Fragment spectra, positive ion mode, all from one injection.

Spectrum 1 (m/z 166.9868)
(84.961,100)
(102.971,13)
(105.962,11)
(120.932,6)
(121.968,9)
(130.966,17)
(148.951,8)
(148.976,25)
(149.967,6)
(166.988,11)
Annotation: Likely inorganic or metal-containing ion. Confidence 0.80. Eluted at 90 s.

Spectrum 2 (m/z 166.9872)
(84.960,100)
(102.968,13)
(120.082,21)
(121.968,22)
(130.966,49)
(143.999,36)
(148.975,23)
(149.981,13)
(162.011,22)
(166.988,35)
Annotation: Likely inorganic or metal-containing ion. Confidence 0.80. Eluted at 91 s.

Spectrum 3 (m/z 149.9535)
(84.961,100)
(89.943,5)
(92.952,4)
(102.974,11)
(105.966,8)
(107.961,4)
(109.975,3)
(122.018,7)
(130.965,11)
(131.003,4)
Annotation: Likely inorganic or metal-containing ion. Confidence 0.80. Eluted at 91 s.

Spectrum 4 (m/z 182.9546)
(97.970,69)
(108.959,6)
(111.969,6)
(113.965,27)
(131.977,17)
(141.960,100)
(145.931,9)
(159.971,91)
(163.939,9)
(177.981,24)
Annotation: Likely inorganic or metal-containing ion. Confidence 0.80. Eluted at 93 s.

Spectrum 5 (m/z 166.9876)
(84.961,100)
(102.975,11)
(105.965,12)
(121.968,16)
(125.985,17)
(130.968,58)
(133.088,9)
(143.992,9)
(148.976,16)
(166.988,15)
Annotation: Likely inorganic or metal-containing ion. Confidence 0.80. Eluted at 93 s.

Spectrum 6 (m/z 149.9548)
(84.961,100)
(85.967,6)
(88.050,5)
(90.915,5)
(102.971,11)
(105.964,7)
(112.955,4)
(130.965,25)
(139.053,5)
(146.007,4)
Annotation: Likely inorganic or metal-containing ion. Confidence 0.80. Eluted at 94 s.

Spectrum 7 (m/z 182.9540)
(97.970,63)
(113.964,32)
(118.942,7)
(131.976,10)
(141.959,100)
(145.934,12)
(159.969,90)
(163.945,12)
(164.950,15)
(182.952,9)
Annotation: Likely inorganic or metal-containing ion. Confidence 0.80. Eluted at 94 s.

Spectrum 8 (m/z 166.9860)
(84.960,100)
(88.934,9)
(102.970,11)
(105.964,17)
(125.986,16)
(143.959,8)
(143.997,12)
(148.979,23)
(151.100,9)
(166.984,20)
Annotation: Likely inorganic or metal-containing ion. Confidence 0.65. Eluted at 95 s.

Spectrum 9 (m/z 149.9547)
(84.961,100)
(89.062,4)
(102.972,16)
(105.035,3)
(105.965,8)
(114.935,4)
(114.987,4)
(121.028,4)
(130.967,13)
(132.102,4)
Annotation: Likely inorganic or metal-containing ion. Confidence 0.80. Eluted at 95 s.

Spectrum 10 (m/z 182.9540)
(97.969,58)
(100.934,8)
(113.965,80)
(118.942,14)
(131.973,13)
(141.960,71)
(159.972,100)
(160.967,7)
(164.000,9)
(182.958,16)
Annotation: Likely inorganic or metal-containing ion. Confidence 0.80. Eluted at 95 s.

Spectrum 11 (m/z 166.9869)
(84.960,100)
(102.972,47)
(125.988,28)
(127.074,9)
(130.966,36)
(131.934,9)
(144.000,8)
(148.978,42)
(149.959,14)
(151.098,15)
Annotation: Likely inorganic or metal-containing ion. Confidence 0.80. Eluted at 96 s.

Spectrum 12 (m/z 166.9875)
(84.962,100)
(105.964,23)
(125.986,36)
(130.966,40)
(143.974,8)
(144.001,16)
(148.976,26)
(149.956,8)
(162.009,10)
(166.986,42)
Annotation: Likely inorganic or metal-containing ion. Confidence 0.80. Eluted at 97 s.

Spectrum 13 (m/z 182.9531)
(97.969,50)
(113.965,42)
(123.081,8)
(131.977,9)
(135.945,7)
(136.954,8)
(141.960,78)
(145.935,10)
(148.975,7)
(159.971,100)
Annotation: Likely inorganic or metal-containing ion. Confidence 0.80. Eluted at 97 s.

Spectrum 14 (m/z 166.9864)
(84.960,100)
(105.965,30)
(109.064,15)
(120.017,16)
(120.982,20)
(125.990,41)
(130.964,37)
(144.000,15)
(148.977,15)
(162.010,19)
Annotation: Likely inorganic or metal-containing ion. This scan alone may not settle the call. Confidence 0.78. Eluted at 98 s.

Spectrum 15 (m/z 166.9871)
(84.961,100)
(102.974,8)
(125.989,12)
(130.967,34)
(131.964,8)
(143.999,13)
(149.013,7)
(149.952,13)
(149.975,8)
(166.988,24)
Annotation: Likely inorganic or metal-containing ion. Confidence 0.80. Eluted at 99 s.

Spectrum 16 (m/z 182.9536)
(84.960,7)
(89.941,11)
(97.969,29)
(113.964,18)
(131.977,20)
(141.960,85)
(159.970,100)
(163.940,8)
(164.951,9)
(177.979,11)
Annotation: Likely inorganic or metal-containing ion. Confidence 0.80. Eluted at 100 s.

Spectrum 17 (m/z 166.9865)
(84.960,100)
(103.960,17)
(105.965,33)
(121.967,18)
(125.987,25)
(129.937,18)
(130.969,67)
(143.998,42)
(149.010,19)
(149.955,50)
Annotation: Likely inorganic or metal-containing ion. Confidence 0.65. Eluted at 101 s.

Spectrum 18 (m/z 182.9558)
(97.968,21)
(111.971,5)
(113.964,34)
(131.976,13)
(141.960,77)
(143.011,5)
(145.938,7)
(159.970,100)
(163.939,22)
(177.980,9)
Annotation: Likely inorganic or metal-containing ion. Confidence 0.80. Eluted at 101 s.

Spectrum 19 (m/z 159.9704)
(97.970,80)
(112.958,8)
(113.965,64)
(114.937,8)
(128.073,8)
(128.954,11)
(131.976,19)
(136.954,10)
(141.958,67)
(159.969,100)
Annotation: Likely inorganic or metal-containing ion. Confidence 0.80. Eluted at 102 s.

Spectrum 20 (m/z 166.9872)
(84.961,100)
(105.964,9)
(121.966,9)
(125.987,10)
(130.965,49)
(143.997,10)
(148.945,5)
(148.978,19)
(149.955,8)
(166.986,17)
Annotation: Likely inorganic or metal-containing ion. Confidence 0.80. Eluted at 102 s.

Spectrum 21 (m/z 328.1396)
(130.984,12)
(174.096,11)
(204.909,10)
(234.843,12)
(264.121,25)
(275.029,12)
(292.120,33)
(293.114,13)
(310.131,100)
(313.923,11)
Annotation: Ion C15H22NO7+, likely [M+H]+ of C15H21NO7; structure open. This scan alone may not settle the call. Confidence 0.75. Eluted at 102 s.
Annotated peaks: 310.131 = C15H20NO6+ (H2O lost); 292.120 = C15H18NO5+ (2 H2O lost)

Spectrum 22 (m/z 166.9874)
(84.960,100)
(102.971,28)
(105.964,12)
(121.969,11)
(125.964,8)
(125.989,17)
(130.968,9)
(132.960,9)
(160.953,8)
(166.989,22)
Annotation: Likely inorganic or metal-containing ion. Confidence 0.80. Eluted at 103 s.

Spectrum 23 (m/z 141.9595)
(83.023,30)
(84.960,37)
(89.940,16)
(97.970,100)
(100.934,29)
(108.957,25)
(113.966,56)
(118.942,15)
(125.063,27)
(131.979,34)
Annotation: Best ion formula, uncertain: C4NO3S+. Another ion of the same compound would help confirm this. Much of the strong signal is not assigned to this ion. Eluted at 104 s.

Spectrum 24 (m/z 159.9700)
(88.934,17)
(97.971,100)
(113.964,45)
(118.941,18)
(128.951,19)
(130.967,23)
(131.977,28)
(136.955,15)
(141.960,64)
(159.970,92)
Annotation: Likely inorganic or metal-containing ion. Confidence 0.80. Eluted at 104 s.

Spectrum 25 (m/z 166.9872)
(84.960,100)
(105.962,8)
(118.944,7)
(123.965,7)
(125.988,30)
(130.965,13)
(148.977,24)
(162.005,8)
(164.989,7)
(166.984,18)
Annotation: Likely inorganic or metal-containing ion. Confidence 0.80. Eluted at 104 s.

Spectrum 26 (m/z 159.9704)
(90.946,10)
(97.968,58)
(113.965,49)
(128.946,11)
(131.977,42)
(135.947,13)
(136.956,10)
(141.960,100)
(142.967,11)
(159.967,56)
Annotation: Likely inorganic or metal-containing ion. Confidence 0.80. Eluted at 105 s.

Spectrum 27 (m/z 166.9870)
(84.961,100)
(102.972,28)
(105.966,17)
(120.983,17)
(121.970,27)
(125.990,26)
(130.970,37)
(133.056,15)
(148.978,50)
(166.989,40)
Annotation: Likely inorganic or metal-containing ion. Confidence 0.80. Eluted at 105 s.

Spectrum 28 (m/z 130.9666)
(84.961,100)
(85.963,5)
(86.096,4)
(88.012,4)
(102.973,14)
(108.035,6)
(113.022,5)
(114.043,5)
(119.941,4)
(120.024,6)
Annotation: Neutral losses: CO to 102.973, CH2O2 to 84.961. No confident formula. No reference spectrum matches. Eluted at 106 s.

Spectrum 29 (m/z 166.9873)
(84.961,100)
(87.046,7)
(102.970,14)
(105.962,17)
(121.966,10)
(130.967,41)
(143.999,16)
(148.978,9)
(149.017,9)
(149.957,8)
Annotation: Likely inorganic or metal-containing ion. Confidence 0.80. Eluted at 106 s.

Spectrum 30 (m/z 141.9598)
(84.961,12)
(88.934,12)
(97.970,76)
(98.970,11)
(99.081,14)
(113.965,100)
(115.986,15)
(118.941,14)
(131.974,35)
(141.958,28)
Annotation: Likely inorganic or metal-containing ion. Confidence 0.80. Eluted at 107 s.

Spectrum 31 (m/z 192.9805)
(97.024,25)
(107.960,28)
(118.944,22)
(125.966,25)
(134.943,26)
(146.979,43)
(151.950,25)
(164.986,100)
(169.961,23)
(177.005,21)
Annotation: Likely inorganic or metal-containing ion. Confidence 0.65. Eluted at 107 s.

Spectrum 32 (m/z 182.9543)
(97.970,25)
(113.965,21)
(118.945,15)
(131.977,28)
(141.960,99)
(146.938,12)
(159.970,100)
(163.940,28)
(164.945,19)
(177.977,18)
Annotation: Likely inorganic or metal-containing ion. Confidence 0.65. Eluted at 108 s.

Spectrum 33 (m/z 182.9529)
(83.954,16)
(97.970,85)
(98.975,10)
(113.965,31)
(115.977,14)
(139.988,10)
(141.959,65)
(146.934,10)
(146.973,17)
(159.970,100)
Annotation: Likely inorganic or metal-containing ion. Confidence 0.65. Eluted at 109 s.

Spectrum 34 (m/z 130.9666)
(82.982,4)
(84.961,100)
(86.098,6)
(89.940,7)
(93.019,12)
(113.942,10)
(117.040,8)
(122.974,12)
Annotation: Neutral losses: NH3 to 113.942, CH2O2 to 84.961. No confident formula. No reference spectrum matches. Eluted at 109 s.

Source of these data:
Organism: Mus musculus
Instrument: maXis 4G
Preparation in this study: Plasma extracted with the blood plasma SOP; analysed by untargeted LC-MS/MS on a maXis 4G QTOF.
Group: specific-pathogen-free mouse
Data set: Nobel twin study blood plasma
Keywords: blood, serum, twins, NAFLD, Cirrhosis
MassIVE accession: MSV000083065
